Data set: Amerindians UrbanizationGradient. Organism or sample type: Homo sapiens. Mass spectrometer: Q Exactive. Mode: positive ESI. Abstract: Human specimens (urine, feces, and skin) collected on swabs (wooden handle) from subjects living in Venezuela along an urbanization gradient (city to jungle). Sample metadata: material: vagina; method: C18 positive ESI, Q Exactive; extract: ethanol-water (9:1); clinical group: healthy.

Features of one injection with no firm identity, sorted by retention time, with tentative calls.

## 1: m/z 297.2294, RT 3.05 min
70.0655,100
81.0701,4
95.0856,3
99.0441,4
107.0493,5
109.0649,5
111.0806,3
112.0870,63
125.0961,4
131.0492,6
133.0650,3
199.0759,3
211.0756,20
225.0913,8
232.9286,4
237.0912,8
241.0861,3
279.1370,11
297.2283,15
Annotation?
Fragments with one fitting formula: 112.0870 C5H10N3+, 70.0655 C4H8N+. Often a marker: 70.0655 (proline immonium); isomers are possible.

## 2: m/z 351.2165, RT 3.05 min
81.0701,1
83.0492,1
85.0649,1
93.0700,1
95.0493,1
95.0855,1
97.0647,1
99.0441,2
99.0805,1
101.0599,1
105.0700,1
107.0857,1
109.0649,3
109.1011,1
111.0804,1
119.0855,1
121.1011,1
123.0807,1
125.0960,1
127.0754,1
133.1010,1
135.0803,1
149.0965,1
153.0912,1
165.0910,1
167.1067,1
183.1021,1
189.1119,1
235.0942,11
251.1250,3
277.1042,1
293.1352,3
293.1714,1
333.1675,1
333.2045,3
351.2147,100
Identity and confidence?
Best ion formula, uncertain: C18H32NaO5+. Confidence 0.61.
Peak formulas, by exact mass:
- 351.2147: C18H32NaO5+ (precursor)
- 333.2045: C18H30NaO4+ (loss of H2O)
- 293.1714: C15H26NaO4+ (loss of C3H6O)
- 293.1352: C14H22NaO5+ (loss of C4H10)
- 251.1250: C12H20NaO4+ (loss of C6H12O)
- 235.0942: C11H16NaO4+ (loss of C7H16O)
- 189.1119: C9H17O4+ (loss of C9H15NaO)
- 183.1021: C10H15O3+ (loss of C8H17NaO2)
- 167.1067: C10H15O2+ (loss of C8H17NaO3)
- 165.0910: C10H13O2+ (loss of C8H19NaO3)
- 153.0912: C9H13O2+ (loss of C9H19NaO3)
- 149.0965: C10H13O+
- 135.0803: C9H11O+
- 127.0754: C7H11O2+
- 119.0855: C9H11+
- 111.0804: C7H11O+
- 109.1011: C8H13+
- 109.0649: C7H9O+
- 107.0857: C8H11+
- 105.0700: C8H9+
- 101.0599: C5H9O2+
- 99.0805: C6H11O+
- 99.0441: C5H7O2+
- 97.0647: C6H9O+
- 95.0855: C7H11+
- 95.0493: C6H7O+
- 93.0700: C7H9+
- 85.0649: C5H9O+
- 83.0492: C5H7O+
- 81.0701: C6H9+

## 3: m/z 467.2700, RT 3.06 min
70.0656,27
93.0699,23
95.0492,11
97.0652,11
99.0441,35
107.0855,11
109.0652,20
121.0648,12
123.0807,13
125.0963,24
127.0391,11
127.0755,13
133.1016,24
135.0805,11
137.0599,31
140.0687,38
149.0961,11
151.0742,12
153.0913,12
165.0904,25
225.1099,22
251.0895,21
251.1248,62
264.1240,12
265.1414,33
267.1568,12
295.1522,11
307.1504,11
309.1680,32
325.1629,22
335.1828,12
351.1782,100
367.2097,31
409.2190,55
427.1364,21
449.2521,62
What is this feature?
Fragments with one fitting formula: 127.0755 C7H11O2+, 127.0391 C6H7O3+, 109.0652 C7H9O+, 107.0855 C8H11+, 99.0441 C5H7O2+, 97.0652 C6H9O+, 95.0492 C6H7O+, 93.0699 C7H9+, 70.0656 C4H8N+. Often a marker: 70.0656 (proline immonium); isomers are possible.

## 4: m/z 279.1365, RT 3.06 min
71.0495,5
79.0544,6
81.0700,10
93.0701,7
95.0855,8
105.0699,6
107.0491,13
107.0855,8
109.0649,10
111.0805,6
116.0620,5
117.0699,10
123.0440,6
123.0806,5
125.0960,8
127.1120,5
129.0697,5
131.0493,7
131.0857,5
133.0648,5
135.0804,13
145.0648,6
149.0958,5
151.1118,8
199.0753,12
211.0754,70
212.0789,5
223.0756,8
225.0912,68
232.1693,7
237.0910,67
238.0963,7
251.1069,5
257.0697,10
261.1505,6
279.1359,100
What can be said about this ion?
Precursor loses C3H6 to 237.0910, C5H8 to 211.0754. Fragments with one fitting formula: 131.0857 C10H11+, 129.0697 C10H9+, 127.1120 C8H15O+, 117.0699 C9H9+, 111.0805 C7H11O+, 109.0649 C7H9O+, 107.0855 C8H11+, 105.0699 C8H9+, 95.0855 C7H11+, 93.0701 C7H9+, 81.0700 C6H9+, 79.0544 C6H7+, 71.0495 C4H7O+. Tentative formulas, best first: C11H23N2O4S+, score 0.33; C19H19O2+, score 0.15; C14H20ClN4+, score 0.12.

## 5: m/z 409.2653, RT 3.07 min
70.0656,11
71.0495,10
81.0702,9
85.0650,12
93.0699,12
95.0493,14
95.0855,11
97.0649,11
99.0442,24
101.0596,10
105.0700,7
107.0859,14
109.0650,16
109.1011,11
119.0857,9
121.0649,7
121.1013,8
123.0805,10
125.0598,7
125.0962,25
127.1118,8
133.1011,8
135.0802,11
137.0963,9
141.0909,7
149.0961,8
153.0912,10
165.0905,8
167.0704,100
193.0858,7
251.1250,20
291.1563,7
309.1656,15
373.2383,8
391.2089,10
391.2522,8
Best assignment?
Fragments with one fitting formula: 137.0963 C9H13O+, 125.0598 C7H9O2+, 121.0649 C8H9O+, 119.0857 C9H11+, 109.1011 C8H13+, 109.0650 C7H9O+, 107.0859 C8H11+, 105.0700 C8H9+, 99.0442 C5H7O2+, 97.0649 C6H9O+, 95.0855 C7H11+, 95.0493 C6H7O+, 93.0699 C7H9+, 85.0650 C5H9O+, 81.0702 C6H9+, 71.0495 C4H7O+, 70.0656 C4H8N+.

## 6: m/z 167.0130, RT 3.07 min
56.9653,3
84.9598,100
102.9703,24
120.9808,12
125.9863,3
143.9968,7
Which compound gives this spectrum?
Reads as inorganic or metal-containing ion. Confidence 0.80.

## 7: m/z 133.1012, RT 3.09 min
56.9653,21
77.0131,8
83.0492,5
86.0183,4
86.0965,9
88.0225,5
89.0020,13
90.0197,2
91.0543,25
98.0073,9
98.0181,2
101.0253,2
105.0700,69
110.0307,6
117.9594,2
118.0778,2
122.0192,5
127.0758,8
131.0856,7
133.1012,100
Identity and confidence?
Precursor loses C2H4 to 105.0700, C3H6 to 91.0543. Fragments with one fitting formula: 131.0856 C10H11+, 105.0700 C8H9+, 91.0543 C7H7+. Often a marker: 91.0543 (benzyl or tropylium); isomers are possible.

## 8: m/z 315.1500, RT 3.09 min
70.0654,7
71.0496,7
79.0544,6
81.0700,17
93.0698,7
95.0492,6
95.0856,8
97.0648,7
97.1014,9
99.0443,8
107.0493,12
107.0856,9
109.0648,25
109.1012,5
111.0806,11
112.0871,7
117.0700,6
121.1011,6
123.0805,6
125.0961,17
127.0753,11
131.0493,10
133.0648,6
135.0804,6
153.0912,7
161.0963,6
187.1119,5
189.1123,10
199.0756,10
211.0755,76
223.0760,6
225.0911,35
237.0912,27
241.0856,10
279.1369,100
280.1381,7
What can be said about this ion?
Fragments with one fitting formula: 117.0700 C9H9+, 111.0806 C7H11O+, 109.1012 C8H13+, 107.0856 C8H11+, 107.0493 C7H7O+, 99.0443 C5H7O2+, 97.1014 C7H13+, 95.0856 C7H11+, 95.0492 C6H7O+, 93.0698 C7H9+, 81.0700 C6H9+, 79.0544 C6H7+, 71.0496 C4H7O+, 70.0654 C4H8N+. Tentative formulas, best first: C19H24O2P+, score 0.50.

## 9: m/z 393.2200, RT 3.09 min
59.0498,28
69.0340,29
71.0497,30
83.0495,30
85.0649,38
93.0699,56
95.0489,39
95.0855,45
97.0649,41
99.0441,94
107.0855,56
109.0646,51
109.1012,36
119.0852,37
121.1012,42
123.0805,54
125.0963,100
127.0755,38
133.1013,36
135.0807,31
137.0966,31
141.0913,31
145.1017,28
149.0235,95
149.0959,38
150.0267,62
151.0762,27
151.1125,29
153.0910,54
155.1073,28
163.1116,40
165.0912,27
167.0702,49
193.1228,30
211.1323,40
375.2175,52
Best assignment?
Fragments with one fitting formula: 155.1073 C9H15O2+, 151.1125 C10H15O+, 151.0762 C9H11O2+, 145.1017 C11H13+, 141.0913 C8H13O2+, 137.0966 C9H13O+, 135.0807 C9H11O+, 127.0755 C7H11O2+, 119.0852 C9H11+, 109.1012 C8H13+, 107.0855 C8H11+, 97.0649 C6H9O+, 95.0855 C7H11+, 93.0699 C7H9+, 85.0649 C5H9O+, 83.0495 C5H7O+, 71.0497 C4H7O+, 69.0340 C4H5O+, 59.0498 C3H7O+. Tentative formulas, best first: C21H33N2O3S+, score 0.25.

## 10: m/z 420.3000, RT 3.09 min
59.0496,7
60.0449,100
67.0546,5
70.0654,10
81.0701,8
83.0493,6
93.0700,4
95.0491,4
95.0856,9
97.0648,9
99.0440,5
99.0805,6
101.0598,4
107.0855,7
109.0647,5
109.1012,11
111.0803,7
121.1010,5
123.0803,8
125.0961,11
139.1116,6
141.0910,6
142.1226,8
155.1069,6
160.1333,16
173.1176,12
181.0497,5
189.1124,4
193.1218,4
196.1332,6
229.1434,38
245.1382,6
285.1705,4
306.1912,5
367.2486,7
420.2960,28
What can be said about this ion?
Fragments with one fitting formula: 173.1176 C9H17O3+, 160.1333 C8H18NO2+, 155.1069 C9H15O2+, 109.1012 C8H13+, 107.0855 C8H11+, 99.0805 C6H11O+, 95.0856 C7H11+, 83.0493 C5H7O+, 81.0701 C6H9+, 70.0654 C4H8N+, 60.0449 C2H6NO+, 59.0496 C3H7O+.

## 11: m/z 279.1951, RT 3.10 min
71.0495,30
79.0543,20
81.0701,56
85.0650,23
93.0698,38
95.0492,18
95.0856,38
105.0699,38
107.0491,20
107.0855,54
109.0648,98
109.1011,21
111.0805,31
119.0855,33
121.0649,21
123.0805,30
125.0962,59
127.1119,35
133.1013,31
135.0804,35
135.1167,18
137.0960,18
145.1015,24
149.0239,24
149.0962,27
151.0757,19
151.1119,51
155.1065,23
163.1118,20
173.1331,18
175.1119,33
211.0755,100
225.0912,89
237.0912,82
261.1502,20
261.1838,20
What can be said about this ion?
Likely formula C17H26O3 ([M+H]+, ion C17H27O3+). Confidence 0.76.
Peak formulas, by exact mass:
- 261.1838: C17H25O2+ (loss of H2O)
- 175.1119: C12H15O+ (loss of C5H12O2)
- 173.1331: C13H17+ (loss of C4H10O3)
- 163.1118: C11H15O+ (loss of C6H12O2)
- 155.1065: C9H15O2+ (loss of C8H12O)
- 151.1119: C10H15O+ (loss of C7H12O2)
- 151.0757: C9H11O2+ (loss of C8H16O)
- 149.0962: C10H13O+ (loss of C7H14O2)
- 145.1015: C11H13+ (loss of C6H14O3)
- 137.0960: C9H13O+ (loss of C8H14O2)
- 135.1167: C10H15+ (loss of C7H12O3)
- 135.0804: C9H11O+ (loss of C8H16O2)
- 127.1119: C8H15O+ (loss of C9H12O2)
- 121.0649: C8H9O+ (loss of C9H18O2)
- 119.0855: C9H11+ (loss of C8H16O3)
- 111.0805: C7H11O+ (loss of C10H16O2)
- 109.1011: C8H13+ (loss of C9H14O3)
- 109.0648: C7H9O+ (loss of C10H18O2)
- 107.0855: C8H11+ (loss of C9H16O3)
- 107.0491: C7H7O+ (loss of C10H20O2)
- 105.0699: C8H9+ (loss of C9H18O3)
- 95.0856: C7H11+ (loss of C10H16O3)
- 95.0492: C6H7O+ (loss of C11H20O2)
- 93.0698: C7H9+ (loss of C10H18O3)
- 85.0650: C5H9O+ (loss of C12H18O2)
- 81.0701: C6H9+ (loss of C11H18O3)
- 79.0543: C6H7+
- 71.0495: C4H7O+

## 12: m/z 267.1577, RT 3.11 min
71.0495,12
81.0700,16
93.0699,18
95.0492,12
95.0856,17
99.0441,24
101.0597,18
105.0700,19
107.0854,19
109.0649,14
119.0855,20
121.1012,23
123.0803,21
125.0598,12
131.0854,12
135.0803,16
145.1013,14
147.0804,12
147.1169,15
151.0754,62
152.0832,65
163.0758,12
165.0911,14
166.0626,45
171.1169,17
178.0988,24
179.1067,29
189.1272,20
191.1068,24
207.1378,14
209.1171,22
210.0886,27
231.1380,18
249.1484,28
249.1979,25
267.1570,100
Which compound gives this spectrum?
Precursor loses H2O to 249.1484, 2 H2O to 231.1380, C2H4O2 to 207.1378. Tentative formulas, best first: C15H23O4+, score 0.76. Assuming C15H23O4+: main product ions: 249.1484 C15H21O3+, 231.1380 C15H19O2+, 209.1171 C12H17O3+, 207.1378 C13H19O2+, 191.1068 C12H15O2+, 189.1272 C13H17O+, 179.1067 C11H15O2+, 171.1169 C13H15+, 165.0911 C10H13O2+, 163.0758 C10H11O2+, 151.0754 C9H11O2+, 147.1169 C11H15+, 147.0804 C10H11O+, 145.1013 C11H13+, 135.0803 C9H11O+, 131.0854 C10H11+, 125.0598 C7H9O2+, 119.0855 C9H11+, 109.0649 C7H9O+, 107.0854 C8H11+, 105.0700 C8H9+, 101.0597 C5H9O2+, 99.0441 C5H7O2+, 95.0856 C7H11+, 95.0492 C6H7O+, 93.0699 C7H9+, 81.0700 C6H9+, 71.0495 C4H7O+. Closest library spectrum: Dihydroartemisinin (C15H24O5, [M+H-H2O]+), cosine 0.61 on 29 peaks; too weak to name it.

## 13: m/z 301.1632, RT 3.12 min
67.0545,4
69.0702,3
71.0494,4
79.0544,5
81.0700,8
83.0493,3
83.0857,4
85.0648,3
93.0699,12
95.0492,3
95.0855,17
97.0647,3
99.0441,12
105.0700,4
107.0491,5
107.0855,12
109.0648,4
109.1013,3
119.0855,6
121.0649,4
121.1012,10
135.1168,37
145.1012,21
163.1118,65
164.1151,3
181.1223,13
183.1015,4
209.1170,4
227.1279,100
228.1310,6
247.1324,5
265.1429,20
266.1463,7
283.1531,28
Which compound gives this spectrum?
Best ion formula, uncertain: C15H25O6+. This ion alone may not settle the call. Confidence 0.79.
Peak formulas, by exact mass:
- 283.1531: C15H23O5+ (loss of H2O)
- 265.1429: C15H21O4+ (loss of 2 H2O)
- 247.1324: C15H19O3+ (loss of 3 H2O)
- 227.1279: C12H19O4+ (loss of C3H6O2)
- 209.1170: C12H17O3+ (loss of C3H8O3)
- 183.1015: C10H15O3+ (loss of C5H10O3)
- 181.1223: C11H17O2+ (loss of C4H8O4)
- 163.1118: C11H15O+ (loss of C4H10O5)
- 145.1012: C11H13+ (loss of C4H12O6)
- 135.1168: C10H15+ (loss of C5H10O6)
- 119.0855: C9H11+ (loss of C6H14O6)
- 107.0855: C8H11+ (loss of C7H14O6)
- 107.0491: C7H7O+ (loss of C8H18O5)
- 99.0441: C5H7O2+
- 95.0855: C7H11+
- 93.0699: C7H9+
- 83.0857: C6H11+
- 81.0700: C6H9+
- 79.0544: C6H7+

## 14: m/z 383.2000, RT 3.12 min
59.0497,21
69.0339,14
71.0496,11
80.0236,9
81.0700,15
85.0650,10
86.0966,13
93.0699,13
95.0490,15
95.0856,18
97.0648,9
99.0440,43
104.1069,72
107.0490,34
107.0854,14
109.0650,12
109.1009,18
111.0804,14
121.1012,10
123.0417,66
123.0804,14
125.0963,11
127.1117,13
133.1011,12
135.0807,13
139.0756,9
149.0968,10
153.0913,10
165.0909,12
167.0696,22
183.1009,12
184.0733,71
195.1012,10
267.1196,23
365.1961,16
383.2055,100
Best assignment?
Fragments with one fitting formula: 149.0968 C10H13O+, 135.0807 C9H11O+, 109.1009 C8H13+, 109.0650 C7H9O+, 107.0854 C8H11+, 104.1069 C5H14NO+, 97.0648 C6H9O+, 95.0856 C7H11+, 93.0699 C7H9+, 86.0966 C5H12N+, 85.0650 C5H9O+, 81.0700 C6H9+, 80.0236 C3H2N3+, 71.0496 C4H7O+, 69.0339 C4H5O+, 59.0497 C3H7O+. Often a marker: 104.1069 (choline); isomers are possible.

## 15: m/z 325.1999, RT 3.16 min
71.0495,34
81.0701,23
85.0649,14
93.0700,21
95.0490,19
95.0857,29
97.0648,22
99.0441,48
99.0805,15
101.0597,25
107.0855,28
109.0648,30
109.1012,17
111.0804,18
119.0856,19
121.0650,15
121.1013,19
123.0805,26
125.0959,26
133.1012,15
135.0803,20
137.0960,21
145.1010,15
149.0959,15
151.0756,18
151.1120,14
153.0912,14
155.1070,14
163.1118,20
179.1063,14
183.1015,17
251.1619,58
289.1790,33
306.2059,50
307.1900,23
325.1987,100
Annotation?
Precursor loses H2O to 307.1900, 2 H2O to 289.1790. Fragments with one fitting formula: 155.1070 C9H15O2+, 151.1120 C10H15O+, 145.1010 C11H13+, 121.0650 C8H9O+, 119.0856 C9H11+, 109.1012 C8H13+, 107.0855 C8H11+, 99.0805 C6H11O+, 95.0857 C7H11+, 93.0700 C7H9+, 85.0649 C5H9O+, 81.0701 C6H9+, 71.0495 C4H7O+.

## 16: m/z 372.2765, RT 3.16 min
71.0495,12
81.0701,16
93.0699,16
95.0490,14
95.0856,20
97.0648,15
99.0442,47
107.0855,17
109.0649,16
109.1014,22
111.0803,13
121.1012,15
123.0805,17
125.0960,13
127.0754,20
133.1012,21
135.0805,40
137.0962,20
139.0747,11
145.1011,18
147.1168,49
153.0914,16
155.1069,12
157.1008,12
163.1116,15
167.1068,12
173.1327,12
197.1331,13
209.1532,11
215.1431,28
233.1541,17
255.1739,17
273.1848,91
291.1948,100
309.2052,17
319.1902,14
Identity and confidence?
Likely formula C20H34O5 ([M+NH4]+, ion C20H38NO5+). A better scan would help confirm this. Confidence 0.73.
Peak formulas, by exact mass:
- 309.2052: C18H29O4+ (loss of C2H9NO)
- 291.1948: C18H27O3+ (loss of C2H11NO2)
- 273.1848: C18H25O2+ (loss of C2H13NO3)
- 255.1739: C18H23O+ (loss of C2H15NO4)
- 209.1532: C13H21O2+ (loss of C7H17NO3)
- 197.1331: C15H17+ (loss of C5H21NO5)
- 173.1327: C13H17+ (loss of C7H21NO5)
- 167.1068: C10H15O2+
- 163.1116: C11H15O+
- 157.1008: C12H13+
- 155.1069: C9H15O2+
- 153.0914: C9H13O2+
- 147.1168: C11H15+
- 145.1011: C11H13+
- 139.0747: C8H11O2+
- 137.0962: C9H13O+
- 135.0805: C9H11O+
- 127.0754: C7H11O2+
- 111.0803: C7H11O+
- 109.1014: C8H13+
- 109.0649: C7H9O+
- 107.0855: C8H11+
- 99.0442: C5H7O2+
- 97.0648: C6H9O+
- 95.0856: C7H11+
- 95.0490: C6H7O+
- 93.0699: C7H9+
- 81.0701: C6H9+
- 71.0495: C4H7O+
